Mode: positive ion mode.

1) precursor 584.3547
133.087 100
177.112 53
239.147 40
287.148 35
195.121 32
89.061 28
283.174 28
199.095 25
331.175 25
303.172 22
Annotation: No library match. No confident formula. Elutes at 3.8 min.

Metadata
Listed for the study as a whole: Homo sapiens, Bacteria
Acquired on: Orbitrap Fusion
Preparation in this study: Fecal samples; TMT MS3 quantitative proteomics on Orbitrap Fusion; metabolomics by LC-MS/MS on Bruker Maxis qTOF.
Dataset: UC Severity Multiomics MSV000082094
